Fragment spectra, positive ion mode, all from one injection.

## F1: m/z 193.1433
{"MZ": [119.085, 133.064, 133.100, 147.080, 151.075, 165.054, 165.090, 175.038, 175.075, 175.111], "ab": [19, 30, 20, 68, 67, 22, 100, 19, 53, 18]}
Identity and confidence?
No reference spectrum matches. No confident formula. RT = 3.1 min

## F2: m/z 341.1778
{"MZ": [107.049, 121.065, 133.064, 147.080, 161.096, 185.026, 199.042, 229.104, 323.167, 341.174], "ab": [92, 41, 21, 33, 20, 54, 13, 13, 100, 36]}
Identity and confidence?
Tentative composition C18H29O4S+. RT = 7.6 min.
Annotated peaks: 107.049 = C7H7O+; 121.065 = C8H9O+; 133.064 = C9H9O+; 147.080 = C10H11O+; 161.096 = C11H13O+; 185.026 = C8H9O3S+; 199.042 = C9H11O3S+; 229.104 = C15H17S+; 323.167 = C18H27O3S+; 341.174 = C18H29O4S+ precursor

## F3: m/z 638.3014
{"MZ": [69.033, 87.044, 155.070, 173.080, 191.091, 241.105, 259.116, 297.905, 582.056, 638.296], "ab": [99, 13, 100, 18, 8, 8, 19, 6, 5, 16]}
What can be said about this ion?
Likely CC(O)CC(=O)OC(C)CC(=O)OC(C)CC(=O)OC(C)CC(=O)OC(C)CC(=O)OC(C)CC(=O)OC(C)CC(=O)O (C28H44O15, [M+NH4]+). Class: Carboxylic acids and derivatives. RT = 7.7 min.
Annotated peaks: 69.033 = C4H5O+; 87.044 = C4H7O2+; 155.070 = C8H11O3+; 173.080 = C8H13O4+; 191.091 = C8H15O5+; 259.116 = C12H19O6+; 638.296 = C28H48NO15+ precursor
Ranked candidates for C28H44O15 [M+NH4]+: CC(O)CC(=O)OC(C)CC(=O)OC(C)CC(=O)OC(C)CC(=O)OC(C)CC(=O)OC(C)CC(=O)OC(C)CC(=O)O (0.75); something else (0.25)

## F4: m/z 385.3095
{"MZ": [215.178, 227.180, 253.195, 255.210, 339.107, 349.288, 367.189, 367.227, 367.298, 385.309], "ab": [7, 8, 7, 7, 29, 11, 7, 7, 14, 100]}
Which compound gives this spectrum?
Tentative composition C26H41O2+. RT = 7.5 min.
Annotated peaks: 215.178 = C16H23+; 253.195 = C19H25+; 255.210 = C19H27+; 349.288 = C26H37+; 367.298 = C26H39O+; 385.309 = C26H41O2+ precursor

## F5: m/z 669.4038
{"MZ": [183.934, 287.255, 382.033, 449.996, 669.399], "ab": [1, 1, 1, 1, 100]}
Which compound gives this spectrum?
Tentative composition C30H62NaO14+. This ion alone may not settle the call. RT = 5.6 min

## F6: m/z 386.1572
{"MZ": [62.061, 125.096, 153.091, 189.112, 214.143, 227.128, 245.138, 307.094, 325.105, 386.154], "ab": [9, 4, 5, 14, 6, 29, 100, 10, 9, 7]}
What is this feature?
Tentative composition C14H29NO9P+. RT = 3.4 min.
Annotated peaks: 62.061 = C2H8NO+; 125.096 = C8H13O+; 153.091 = C9H13O2+; 189.112 = C9H17O4+; 214.143 = C11H20NO3+; 227.128 = C12H19O4+; 245.138 = C12H21O5+; 307.094 = C12H20O7P+; 325.105 = C12H22O8P+; 386.154 = C14H29NO9P+ precursor

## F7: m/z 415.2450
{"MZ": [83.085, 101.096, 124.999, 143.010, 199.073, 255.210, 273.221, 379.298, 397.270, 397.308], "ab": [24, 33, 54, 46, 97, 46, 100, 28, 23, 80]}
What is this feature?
Likely formula C18H39O8P ([M+H]+, ion C18H40O8P+). Class: Organic phosphoric acids and derivatives. This ion alone may not settle the call. RT = 8.4 min.
Annotated peaks: 83.085 = C6H11+; 101.096 = C6H13O+; 124.999 = C2H6O4P+; 143.010 = C2H8O5P+; 199.073 = C6H16O5P+

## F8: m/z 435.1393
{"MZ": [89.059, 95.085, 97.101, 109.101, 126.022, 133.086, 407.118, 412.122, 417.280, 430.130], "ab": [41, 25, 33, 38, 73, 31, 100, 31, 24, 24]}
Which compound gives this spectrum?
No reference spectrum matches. No confident formula. Low-mass fragments fit 133.086 C6H13O3+, 109.101 C8H13+, 97.101 C7H13+, 95.085 C7H11+, 89.059 C4H9O2+. Possible markers: 133.086 (polyethylene glycol unit), 89.059 (polyethylene glycol unit). RT = 8.5 min

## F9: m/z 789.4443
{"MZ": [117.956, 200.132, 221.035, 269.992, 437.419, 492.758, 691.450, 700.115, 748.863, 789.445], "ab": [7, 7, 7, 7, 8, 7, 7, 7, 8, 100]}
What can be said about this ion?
Tentative composition C34H70NaO18+. This scan alone may not settle the call. RT = 4.7 min

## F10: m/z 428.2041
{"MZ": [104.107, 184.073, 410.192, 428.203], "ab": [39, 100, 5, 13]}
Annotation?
Likely the lipid LPC 9:1;O2 (C17H34NO9P, [M+H]+). RT = 3.5 min.
Annotated peaks: 104.107 = C5H14NO+; 184.073 = C5H15NO4P+; 410.192 = C17H33NO8P+; 428.203 = C17H35NO9P+ precursor

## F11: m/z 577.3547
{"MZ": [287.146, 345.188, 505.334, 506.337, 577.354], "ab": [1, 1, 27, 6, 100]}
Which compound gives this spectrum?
Likely formula C27H54O11 ([M+Na]+, ion C27H54NaO11+). RT = 7.8 min.
Annotated peaks: 505.334 = C24H50NaO9+; 577.354 = C27H54NaO11+ precursor
Ranked candidates for C27H54O11 [M+Na]+: CC(O)COC(C)COC(C)COC(C)COC(C)COC(C)COC(C)COC(C)COCCC(=O)O (0.29); CCCCCCCCOCCOCCOCCOCCOCCOCCOCCOCCOCCC(=O)O (0.27); something else (0.44)

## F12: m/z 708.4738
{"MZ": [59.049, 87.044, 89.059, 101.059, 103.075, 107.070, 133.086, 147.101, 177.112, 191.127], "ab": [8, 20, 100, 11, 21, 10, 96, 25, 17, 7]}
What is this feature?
Likely formula C32H66O15 ([M+NH4]+, ion C32H70NO15+). Class: Organooxygen compounds. RT = 5.6 min.
Annotated peaks: 59.049 = C3H7O+; 87.044 = C4H7O2+; 89.059 = C4H9O2+; 101.059 = C5H9O2+; 103.075 = C5H11O2+; 107.070 = C4H11O3+; 133.086 = C6H13O3+; 147.101 = C7H15O3+; 177.112 = C8H17O4+; 191.127 = C9H19O4+

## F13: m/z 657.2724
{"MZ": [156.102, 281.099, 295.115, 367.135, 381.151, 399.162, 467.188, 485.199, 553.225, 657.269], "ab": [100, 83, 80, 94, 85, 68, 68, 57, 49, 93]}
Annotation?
Likely formula C29H46O15 ([M+Na]+, ion C29H46NaO15+). Class: Carboxylic acids and derivatives. RT = 8.1 min.
Annotated peaks: 281.099 = C12H18NaO6+; 295.115 = C13H20NaO6+; 367.135 = C16H24NaO8+; 381.151 = C17H26NaO8+; 399.162 = C17H28NaO9+; 467.188 = C21H32NaO10+; 485.199 = C21H34NaO11+; 553.225 = C25H38NaO12+; 657.269 = C29H46NaO15+ precursor
Ranked candidates for C29H46O15 [M+Na]+: COC(=O)CC(C)OC(=O)CC(C)OC(=O)CC(C)OC(=O)CC(C)OC(=O)CC(C)OC(=O)CC(C)OC(=O)CC(C)O (in silico) (0.14); something else (0.86)

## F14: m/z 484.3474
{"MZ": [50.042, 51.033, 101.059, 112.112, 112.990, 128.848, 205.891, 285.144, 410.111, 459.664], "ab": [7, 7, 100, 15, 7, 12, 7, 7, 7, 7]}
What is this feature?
Likely formula C23H46O9 ([M+NH4]+, ion C23H50NO9+). This scan alone may not settle the call. RT = 8.0 min.
Annotated peaks: 101.059 = C5H9O2+
Ranked candidates for C23H46O9 [M+NH4]+: CC(=O)OC(C)COC(C)COC(C)COC(C)COC(C)COC(C)COC(C)CO (in silico) (0.09); CC(=O)OCC(C)OCC(C)OCC(C)OCC(C)OCC(C)OCC(C)OCC(C)O (in silico) (0.08); something else (0.83)

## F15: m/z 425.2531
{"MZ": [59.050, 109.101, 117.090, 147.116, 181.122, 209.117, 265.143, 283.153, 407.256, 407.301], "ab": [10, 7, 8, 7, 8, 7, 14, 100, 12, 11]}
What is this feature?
Tentative composition C23H37O7+. RT = 8.4 min.
Annotated peaks: 59.050 = C3H7O+; 109.101 = C8H13+; 117.090 = C6H13O2+; 147.116 = C11H15+; 181.122 = C11H17O2+; 209.117 = C12H17O3+; 265.143 = C15H21O4+; 283.153 = C15H23O5+

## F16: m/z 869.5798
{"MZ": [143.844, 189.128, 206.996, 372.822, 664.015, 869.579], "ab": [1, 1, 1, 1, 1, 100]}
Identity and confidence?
Tentative composition C42H86NaO16+. This ion alone may not settle the call. RT = 8.8 min

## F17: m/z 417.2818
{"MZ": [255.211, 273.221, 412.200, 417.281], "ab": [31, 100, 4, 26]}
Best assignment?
Likely formula C20H42O7 ([M+Na]+, ion C20H42NaO7+). Class: Organooxygen compounds. This ion alone may not settle the call. RT = 8.6 min.
Annotated peaks: 273.221 = C19H29O+; 417.281 = C20H42NaO7+ precursor

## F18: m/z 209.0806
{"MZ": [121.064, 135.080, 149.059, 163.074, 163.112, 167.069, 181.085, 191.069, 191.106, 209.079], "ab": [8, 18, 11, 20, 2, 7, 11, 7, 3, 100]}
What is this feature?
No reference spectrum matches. No confident formula. Mass differences fit CO to 181.085, CH2O2 to 163.074, C2H4O2 to 149.059, C2H2O3 to 135.080. RT = 2.8 min

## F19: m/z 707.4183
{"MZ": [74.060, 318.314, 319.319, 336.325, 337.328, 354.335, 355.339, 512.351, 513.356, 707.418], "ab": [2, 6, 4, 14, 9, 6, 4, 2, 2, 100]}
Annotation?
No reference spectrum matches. No confident formula. Low-mass fragments fit 74.060 C3H8NO+. RT = 7.1 min

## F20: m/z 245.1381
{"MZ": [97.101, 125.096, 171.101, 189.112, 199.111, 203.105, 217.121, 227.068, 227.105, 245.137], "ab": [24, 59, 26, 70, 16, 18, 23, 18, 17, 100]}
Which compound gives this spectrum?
Tentative composition C12H21O5+. Possibly formed in the source. RT = 4.3 min.
Annotated peaks: 97.101 = C7H13+; 125.096 = C8H13O+; 171.101 = C9H15O3+; 189.112 = C9H17O4+; 245.137 = C12H21O5+ precursor

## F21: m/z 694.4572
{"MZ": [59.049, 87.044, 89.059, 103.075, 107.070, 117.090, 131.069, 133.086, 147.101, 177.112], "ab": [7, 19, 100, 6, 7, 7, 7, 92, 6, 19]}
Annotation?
Likely formula C31H64O15 ([M+NH4]+, ion C31H68NO15+). Class: Organooxygen compounds. RT = 5.3 min.
Annotated peaks: 59.049 = C3H7O+; 87.044 = C4H7O2+; 89.059 = C4H9O2+; 103.075 = C5H11O2+; 107.070 = C4H11O3+; 117.090 = C6H13O2+; 131.069 = C6H11O3+; 133.086 = C6H13O3+; 147.101 = C7H15O3+; 177.112 = C8H17O4+

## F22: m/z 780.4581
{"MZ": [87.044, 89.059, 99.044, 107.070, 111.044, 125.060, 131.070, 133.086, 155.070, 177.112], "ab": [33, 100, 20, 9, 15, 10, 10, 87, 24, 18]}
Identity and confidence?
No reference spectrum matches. No confident formula. Low-mass fragments fit 155.070 C8H11O3+, 133.086 C6H13O3+, 131.070 C6H11O3+, 125.060 C7H9O2+, 111.044 C6H7O2+, 107.070 C4H11O3+, 99.044 C5H7O2+, 89.059 C4H9O2+, 87.044 C4H7O2+. Possible markers: 133.086 (polyethylene glycol unit), 89.059 (polyethylene glycol unit). RT = 4.5 min

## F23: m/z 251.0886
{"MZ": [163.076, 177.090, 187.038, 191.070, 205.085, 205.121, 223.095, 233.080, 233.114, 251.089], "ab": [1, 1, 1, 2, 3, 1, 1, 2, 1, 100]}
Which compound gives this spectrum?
Ion formula C11H16NaO5+; adduct and structure open. This ion alone may not settle the call. RT = 3.1 min

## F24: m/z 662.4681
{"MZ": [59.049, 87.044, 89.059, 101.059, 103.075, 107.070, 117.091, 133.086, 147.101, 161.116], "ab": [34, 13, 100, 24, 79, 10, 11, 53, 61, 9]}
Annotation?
Likely formula C31H64O13 ([M+NH4]+, ion C31H68NO13+). Class: Organooxygen compounds. RT = 6.8 min.
Annotated peaks: 59.049 = C3H7O+; 87.044 = C4H7O2+; 89.059 = C4H9O2+; 101.059 = C5H9O2+; 103.075 = C5H11O2+; 107.070 = C4H11O3+; 117.091 = C6H13O2+; 133.086 = C6H13O3+; 147.101 = C7H15O3+; 161.116 = C8H17O3+

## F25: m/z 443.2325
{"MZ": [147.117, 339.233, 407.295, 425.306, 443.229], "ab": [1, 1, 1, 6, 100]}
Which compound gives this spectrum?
Tentative composition C28H31N2O3+. RT = 8.6 min

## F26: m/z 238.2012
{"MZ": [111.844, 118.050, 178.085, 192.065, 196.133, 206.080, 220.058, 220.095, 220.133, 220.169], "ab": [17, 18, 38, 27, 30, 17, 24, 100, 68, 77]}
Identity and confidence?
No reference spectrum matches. No confident formula. RT = 3.0 min

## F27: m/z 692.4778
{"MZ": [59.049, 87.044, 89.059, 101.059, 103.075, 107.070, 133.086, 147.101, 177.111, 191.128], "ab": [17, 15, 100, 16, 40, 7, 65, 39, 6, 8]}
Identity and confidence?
Likely formula C32H66O14 ([M+NH4]+, ion C32H70NO14+). Class: Organooxygen compounds. RT = 6.4 min.
Annotated peaks: 59.049 = C3H7O+; 87.044 = C4H7O2+; 89.059 = C4H9O2+; 101.059 = C5H9O2+; 103.075 = C5H11O2+; 107.070 = C4H11O3+; 133.086 = C6H13O3+; 147.101 = C7H15O3+; 177.111 = C8H17O4+; 191.128 = C9H19O4+

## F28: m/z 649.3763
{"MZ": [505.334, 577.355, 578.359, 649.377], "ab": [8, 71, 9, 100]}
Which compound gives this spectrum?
Likely formula C30H58O13 ([M+Na]+, ion C30H58NaO13+). This ion alone may not settle the call. RT = 8.2 min.
Annotated peaks: 505.334 = C24H50NaO9+; 577.355 = C27H54NaO11+; 649.377 = C30H58NaO13+ precursor

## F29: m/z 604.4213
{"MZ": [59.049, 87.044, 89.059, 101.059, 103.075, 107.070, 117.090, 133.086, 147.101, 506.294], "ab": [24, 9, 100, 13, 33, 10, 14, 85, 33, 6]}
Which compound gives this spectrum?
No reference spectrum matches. Tentative formulas, best first: C35H58NO7+ (score 0.31, explains 75%). Low-mass fragments fit 147.101 C7H15O3+, 133.086 C6H13O3+, 107.070 C4H11O3+, 103.075 C5H11O2+, 101.059 C5H9O2+, 89.059 C4H9O2+, 87.044 C4H7O2+, 59.049 C3H7O+. Possible markers: 133.086 (polyethylene glycol unit), 89.059 (polyethylene glycol unit). RT = 6.3 min

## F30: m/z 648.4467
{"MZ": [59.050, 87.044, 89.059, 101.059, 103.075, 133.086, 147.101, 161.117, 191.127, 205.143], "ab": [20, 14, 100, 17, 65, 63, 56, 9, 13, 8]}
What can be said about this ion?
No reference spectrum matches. Tentative formulas, best first: C37H62NO8+ (score 0.72, explains 86%). Under C37H62NO8+: assigned ions: 205.143 C10H21O4+, 191.127 C9H19O4+, 161.117 C8H17O3+, 147.101 C7H15O3+, 103.075 C5H11O2+, 101.059 C5H9O2+, 87.044 C4H7O2+, 59.050 C3H7O+. RT = 6.3 min

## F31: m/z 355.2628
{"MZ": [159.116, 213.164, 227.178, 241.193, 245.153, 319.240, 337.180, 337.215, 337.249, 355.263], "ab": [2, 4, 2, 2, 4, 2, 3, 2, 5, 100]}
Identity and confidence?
Tentative composition C24H35O2+. This scan alone may not settle the call. RT = 7.7 min.
Annotated peaks: 159.116 = C12H15+; 213.164 = C16H21+; 227.178 = C17H23+; 245.153 = C16H21O2+; 355.263 = C24H35O2+ precursor

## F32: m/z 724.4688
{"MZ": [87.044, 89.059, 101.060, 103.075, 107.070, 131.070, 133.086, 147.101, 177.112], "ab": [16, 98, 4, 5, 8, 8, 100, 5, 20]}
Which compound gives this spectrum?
Tentative composition C32H70NO16+. RT = 5.1 min.
Annotated peaks: 87.044 = C4H7O2+; 89.059 = C4H9O2+; 103.075 = C5H11O2+; 107.070 = C4H11O3+; 131.070 = C6H11O3+; 133.086 = C6H13O3+; 147.101 = C7H15O3+; 177.112 = C8H17O4+
Ranked candidates for C32H66O16 [M+NH4]+: OCCOCCOCCOCCOCCOCCOCCOCCCCOCCOCCOCCOCCOCCOCCOCCO (in silico) (0.11); CCOCCOCCOCCOCCOCCOCCOCCOCCOCCOCCOCCOCCOCCOCCOCCO (0.04); something else (0.85)

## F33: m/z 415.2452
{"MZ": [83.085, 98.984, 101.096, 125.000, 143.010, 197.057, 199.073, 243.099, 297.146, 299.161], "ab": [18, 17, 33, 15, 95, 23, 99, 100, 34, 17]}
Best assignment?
Likely formula C18H39O8P ([M+H]+, ion C18H40O8P+). Class: Organic phosphoric acids and derivatives. RT = 8.1 min.
Annotated peaks: 83.085 = C6H11+; 98.984 = H4O4P+; 101.096 = C6H13O+; 125.000 = C2H6O4P+; 143.010 = C2H8O5P+; 197.057 = C6H14O5P+; 199.073 = C6H16O5P+; 243.099 = C8H20O6P+; 297.146 = C12H26O6P+; 299.161 = C12H28O6P+
Ranked candidates for C18H39O8P [M+H]+: bis(2-butoxyethyl) 2-(3-hydroxybutoxy)ethyl phosphate, CCCCOCCOP(=O)(OCCOCCCC)OCCOCCC(C)O (0.30); bis(2-butoxyethyl) 2-(2-hydroxybutoxy)ethyl phosphate, CCCCOCCOP(=O)(OCCOCCCC)OCCOCC(O)CC (in silico) (0.06); bis(2-butoxyethyl) 2-(4-hydroxybutoxy)ethyl phosphate, CCCCOCCOP(=O)(OCCOCCCC)OCCOCCCCO (0.05); bis(2-butoxyethyl) 2-(1-hydroxybutoxy)ethyl phosphate, CCCCOCCOP(=O)(OCCOCCCC)OCCOC(O)CCC (0.05); something else (0.54)

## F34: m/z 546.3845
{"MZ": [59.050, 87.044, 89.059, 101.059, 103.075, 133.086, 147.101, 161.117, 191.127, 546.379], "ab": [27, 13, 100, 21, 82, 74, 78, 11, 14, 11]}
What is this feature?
Tentative composition C25H56NO11+. RT = 5.6 min.
Annotated peaks: 59.050 = C3H7O+; 87.044 = C4H7O2+; 89.059 = C4H9O2+; 101.059 = C5H9O2+; 103.075 = C5H11O2+; 133.086 = C6H13O3+; 147.101 = C7H15O3+; 161.117 = C8H17O3+; 191.127 = C9H19O4+; 546.379 = C25H56NO11+ precursor
Ranked candidates for C25H52O11 [M+NH4]+: CCCCOCCOCCOCCOCCOCCOCCOCCOCCOCCOCCOC (0.24); something else (0.76)

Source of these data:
Source given for the study: environmental samples
MS platform: LTQ Orbitrap Elite
Preparation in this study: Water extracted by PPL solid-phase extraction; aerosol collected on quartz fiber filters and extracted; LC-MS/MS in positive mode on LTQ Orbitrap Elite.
Run details: setting: coastal air; material: aerosol; site: Border Field; latitude and longitude as deposited: 32.54 N, 117.12 W; method: LC-MS/MS positive mode, LTQ Orbitrap Elite
Project: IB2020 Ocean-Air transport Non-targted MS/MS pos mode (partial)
